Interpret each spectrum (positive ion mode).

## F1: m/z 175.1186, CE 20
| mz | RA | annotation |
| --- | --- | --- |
| 175.1180 | 24 | C6H15N4O2+ (precursor) |
| 118.0863 | 20 | C5H12NO2+ (loss of CH3N3) |
| 116.0703 | 27 | C5H10NO2+ (loss of CH5N3) |
| 70.0651 | 100 | C4H8N+ |
Assignment: [M+H]+ of C6H14N4O2; a weak lead is Arginine, NC(N)=NCCCC(N)C(=O)O or something close to it. Likely class: Carboxylic acids and derivatives. Eluted at 1006 s.
Chance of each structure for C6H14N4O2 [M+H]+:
  Arginine, NC(N)=NCCCC(N)C(=O)O: 0.49
  something else: 0.51

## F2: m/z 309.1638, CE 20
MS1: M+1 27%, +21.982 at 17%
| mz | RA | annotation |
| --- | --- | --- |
| 309.1654 | 100 | C12H25N2O7+ (precursor) |
| 291.1580 | 39 |  |
| 273.1430 | 57 | C12H21N2O5+ (loss of 2 H2O) |
| 225.1235 | 40 | C11H17N2O3+ (loss of CH8O4) |
| 147.1127 | 30 | C6H15N2O2+ |
| 130.0857 | 48 | C6H12NO2+ |
| 128.0707 | 58 | C6H10NO2+ |
| 84.0811 | 67 | C5H10N+ |
Assignment: The ion is C12H25N2O7+. This scan alone may not settle the call. Eluted at 939 s.
Chance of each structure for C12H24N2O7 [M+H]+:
  fructosyl-lysine, NC(CCCCNCC(=O)C(O)C(O)C(O)CO)C(=O)O: 0.27
  something else: 0.73

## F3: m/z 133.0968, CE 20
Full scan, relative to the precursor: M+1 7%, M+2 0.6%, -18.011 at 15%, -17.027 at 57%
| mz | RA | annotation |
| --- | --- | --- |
| 117.0741 | 1 |  |
| 116.0704 | 18 | C5H10NO2+ (loss of NH3) |
| 115.0863 | 2 |  |
| 71.0684 | 4 |  |
| 70.0650 | 100 | C4H8N+ (loss of CH5NO2) |
Assignment: Likely Ornithine, NCCCC(N)C(=O)O (C5H12N2O2, [M+H]+). Likely class: Carboxylic acids and derivatives. Eluted at 989 s.
Chance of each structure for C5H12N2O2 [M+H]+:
  Ornithine, NCCCC(N)C(=O)O: 0.83
  something else: 0.17

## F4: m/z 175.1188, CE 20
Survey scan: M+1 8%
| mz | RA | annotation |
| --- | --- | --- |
| 175.1183 | 24 | C6H15N4O2+ (precursor) |
| 130.0959 | 12 | C5H12N3O+ (loss of CH3NO) |
| 116.0707 | 19 | C5H10NO2+ (loss of CH5N3) |
| 70.0646 | 100 | C4H8N+ |
Assignment: [M+H]+ of C6H14N4O2; a weak lead is Arginine, NC(N)=NCCCC(N)C(=O)O or something close to it. Likely class: Carboxylic acids and derivatives. Eluted at 1008 s.
Chance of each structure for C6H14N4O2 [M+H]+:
  Arginine, NC(N)=NCCCC(N)C(=O)O: 0.34
  something else: 0.66

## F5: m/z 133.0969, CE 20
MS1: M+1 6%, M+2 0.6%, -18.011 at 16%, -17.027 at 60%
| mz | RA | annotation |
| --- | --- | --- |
| 117.0736 | 1 |  |
| 116.0701 | 18 | C5H10NO2+ (loss of NH3) |
| 115.0862 | 1 |  |
| 71.0679 | 6 |  |
| 70.0649 | 100 | C4H8N+ (loss of CH5NO2) |
Assignment: Tentatively Ornithine, NCCCC(N)C(=O)O (C5H12N2O2, [M+H]+). Likely class: Carboxylic acids and derivatives. Eluted at 991 s.
Chance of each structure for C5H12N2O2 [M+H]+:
  Ornithine, NCCCC(N)C(=O)O: 0.67
  something else: 0.33

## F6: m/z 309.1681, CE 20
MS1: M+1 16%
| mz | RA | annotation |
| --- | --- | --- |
| 309.1644 | 92 | C12H25N2O7+ (precursor) |
| 291.1542 | 64 | C12H23N2O6+ (loss of H2O) |
| 273.1459 | 71 | C12H21N2O5+ (loss of 2 H2O) |
| 225.1219 | 35 | C11H17N2O3+ (loss of CH8O4) |
| 130.0852 | 52 | C6H12NO2+ |
| 128.0691 | 74 | C6H10NO2+ |
| 84.0810 | 100 | C5H10N+ |
Assignment: [M+H]+ of C12H24N2O7; a weak lead is fructosyl-lysine, NC(CCCCNCC(=O)C(O)C(O)C(O)CO)C(=O)O or something close to it. Eluted at 938 s.
Chance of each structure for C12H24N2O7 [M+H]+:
  fructosyl-lysine, NC(CCCCNCC(=O)C(O)C(O)C(O)CO)C(=O)O: 0.38
  NCCCCC(NCC1(O)OCC(O)C(O)C1O)C(=O)O: 0.04
  NC(CCCCNCC1(O)OCC(O)C(O)C1O)C(=O)O: 0.03
  something else: 0.55

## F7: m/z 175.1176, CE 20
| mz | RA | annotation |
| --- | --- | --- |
| 175.1189 | 22 | C6H15N4O2+ (precursor) |
| 130.0972 | 13 | C5H12N3O+ (loss of CH3NO) |
| 116.0706 | 39 | C5H10NO2+ (loss of CH5N3) |
| 70.0648 | 100 | C4H8N+ |
Assignment: [M+H]+ of C6H14N4O2; a weak lead is Arginine, NC(N)=NCCCC(N)C(=O)O or something close to it. Likely class: Carboxylic acids and derivatives. Eluted at 1007 s.
Chance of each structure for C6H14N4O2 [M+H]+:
  Arginine, NC(N)=NCCCC(N)C(=O)O: 0.34
  something else: 0.66

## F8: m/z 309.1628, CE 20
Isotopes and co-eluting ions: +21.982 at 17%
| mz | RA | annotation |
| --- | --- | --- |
| 309.1652 | 100 | C12H25N2O7+ (precursor) |
| 291.1535 | 39 | C12H23N2O6+ (loss of H2O) |
| 273.1442 | 46 | C12H21N2O5+ (loss of 2 H2O) |
| 225.1215 | 32 | C11H17N2O3+ (loss of CH8O4) |
| 128.0692 | 62 | C6H10NO2+ |
| 84.0805 | 94 | C5H10N+ |
Assignment: The ion is C12H25N2O7+. This scan alone may not settle the call. Eluted at 936 s.
Chance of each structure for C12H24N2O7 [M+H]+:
  fructosyl-lysine, NC(CCCCNCC(=O)C(O)C(O)C(O)CO)C(=O)O: 0.25
  something else: 0.75

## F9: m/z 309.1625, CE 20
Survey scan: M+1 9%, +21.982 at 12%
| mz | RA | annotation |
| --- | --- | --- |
| 309.1652 | 100 | C12H25N2O7+ (precursor) |
| 291.1542 | 59 | C12H23N2O6+ (loss of H2O) |
| 273.1437 | 57 | C12H21N2O5+ (loss of 2 H2O) |
| 225.1228 | 46 | C11H17N2O3+ (loss of CH8O4) |
| 130.0871 | 46 | C6H12NO2+ |
| 128.0710 | 56 | C6H10NO2+ |
| 84.0801 | 92 | C5H10N+ |
Assignment: The ion is C12H25N2O7+. This scan alone may not settle the call. Eluted at 952 s.
Chance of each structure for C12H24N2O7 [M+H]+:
  fructosyl-lysine, NC(CCCCNCC(=O)C(O)C(O)C(O)CO)C(=O)O: 0.25
  something else: 0.75

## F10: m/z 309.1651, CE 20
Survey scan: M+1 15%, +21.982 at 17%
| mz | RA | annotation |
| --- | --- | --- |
| 309.1655 | 77 | C12H25N2O7+ (precursor) |
| 291.1567 | 32 | C12H23N2O6+ (loss of H2O) |
| 273.1443 | 44 | C12H21N2O5+ (loss of 2 H2O) |
| 225.1229 | 45 | C11H17N2O3+ (loss of CH8O4) |
| 130.0868 | 32 | C6H12NO2+ |
| 128.0705 | 72 | C6H10NO2+ |
| 110.0603 | 14 | C6H8NO+ |
| 84.0805 | 100 | C5H10N+ |
| 81.0327 | 16 | C5H5O+ |
Assignment: The ion is C12H25N2O7+. This scan alone may not settle the call. Eluted at 943 s.
Chance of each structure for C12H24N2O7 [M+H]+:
  fructosyl-lysine, NC(CCCCNCC(=O)C(O)C(O)C(O)CO)C(=O)O: 0.27
  something else: 0.73

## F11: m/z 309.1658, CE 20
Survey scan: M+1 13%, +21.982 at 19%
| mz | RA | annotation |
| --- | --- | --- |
| 309.1655 | 89 | C12H25N2O7+ (precursor) |
| 291.1524 | 39 | C12H23N2O6+ (loss of H2O) |
| 273.1418 | 39 | C12H21N2O5+ (loss of 2 H2O) |
| 225.1235 | 47 | C11H17N2O3+ (loss of CH8O4) |
| 130.0863 | 34 | C6H12NO2+ |
| 128.0699 | 49 | C6H10NO2+ |
| 84.0805 | 100 | C5H10N+ |
Assignment: The ion is C12H25N2O7+. This scan alone may not settle the call. Eluted at 939 s.
Chance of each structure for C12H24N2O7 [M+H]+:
  fructosyl-lysine, NC(CCCCNCC(=O)C(O)C(O)C(O)CO)C(=O)O: 0.27
  something else: 0.73

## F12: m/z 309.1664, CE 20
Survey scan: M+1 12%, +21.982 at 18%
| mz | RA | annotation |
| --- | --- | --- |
| 309.1634 | 100 | C12H25N2O7+ (precursor) |
| 291.1535 | 55 | C12H23N2O6+ (loss of H2O) |
| 273.1433 | 49 | C12H21N2O5+ (loss of 2 H2O) |
| 225.1223 | 47 | C11H17N2O3+ (loss of CH8O4) |
| 130.0861 | 32 | C6H12NO2+ |
| 128.0704 | 72 | C6H10NO2+ |
| 84.0804 | 82 | C5H10N+ |
Assignment: Tentatively fructosyl-lysine, NC(CCCCNCC(=O)C(O)C(O)C(O)CO)C(=O)O (C12H24N2O7, [M+H]+). Likely class: Carboxylic acids and derivatives. Eluted at 949 s.
Chance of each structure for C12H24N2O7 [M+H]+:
  fructosyl-lysine, NC(CCCCNCC(=O)C(O)C(O)C(O)CO)C(=O)O: 0.64
  NC(CCCCNC(C=O)C(O)C(O)C(O)CO)C(=O)O: 0.04
  NC(CCCCNCC1(O)OCC(O)C(O)C1O)C(=O)O: 0.03
  NCCCCC(NCC(=O)C(O)C(O)C(O)CO)C(=O)O: 0.03
  something else: 0.26

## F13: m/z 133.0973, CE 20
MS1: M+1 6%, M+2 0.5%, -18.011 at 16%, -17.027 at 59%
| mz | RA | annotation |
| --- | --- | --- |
| 117.0734 | 1 |  |
| 116.0706 | 19 | C5H10NO2+ (loss of NH3) |
| 115.0861 | 2 |  |
| 71.0684 | 4 |  |
| 70.0649 | 100 | C4H8N+ (loss of CH5NO2) |
Assignment: Tentatively Ornithine, NCCCC(N)C(=O)O (C5H12N2O2, [M+H]+). Likely class: Carboxylic acids and derivatives. Eluted at 994 s.
Chance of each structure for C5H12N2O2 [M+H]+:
  Ornithine, NCCCC(N)C(=O)O: 0.67
  something else: 0.33

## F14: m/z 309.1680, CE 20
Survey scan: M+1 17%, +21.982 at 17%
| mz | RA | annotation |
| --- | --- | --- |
| 309.1639 | 87 | C12H25N2O7+ (precursor) |
| 291.1524 | 58 | C12H23N2O6+ (loss of H2O) |
| 273.1438 | 83 | C12H21N2O5+ (loss of 2 H2O) |
| 130.0854 | 54 | C6H12NO2+ |
| 128.0697 | 100 | C6H10NO2+ |
| 84.0807 | 89 | C5H10N+ |
Assignment: [M+H]+ of C12H24N2O7; a weak lead is fructosyl-lysine, NC(CCCCNCC(=O)C(O)C(O)C(O)CO)C(=O)O or something close to it. Eluted at 935 s.
Chance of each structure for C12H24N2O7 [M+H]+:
  fructosyl-lysine, NC(CCCCNCC(=O)C(O)C(O)C(O)CO)C(=O)O: 0.38
  NCCCCC(NCC1(O)OCC(O)C(O)C1O)C(=O)O: 0.04
  NC(CCCCNCC1(O)OCC(O)C(O)C1O)C(=O)O: 0.03
  something else: 0.55

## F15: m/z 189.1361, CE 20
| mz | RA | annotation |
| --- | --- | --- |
| 189.1339 | 73 | C7H17N4O2+ (precursor) |
| 144.1129 | 56 | C6H14N3O+ (loss of CH3NO) |
| 130.0861 | 49 | C6H12NO2+ (loss of CH5N3) |
| 84.0809 | 100 | C5H10N+ |
Assignment: The ion is C7H17N4O2+. Likely class: Carboxylic acids and derivatives. This scan alone may not settle the call. Eluted at 988 s.

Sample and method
Organism: Homo sapiens
Mass spectrometer: Bruker Impact II QqTOF
Material: serum
Method: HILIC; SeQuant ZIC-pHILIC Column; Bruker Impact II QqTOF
Clinical group: decompensated NAFLD-related cirrhosis
This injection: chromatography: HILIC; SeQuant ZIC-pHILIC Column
Title: Cirrhosis-related metabolomics study
Accession: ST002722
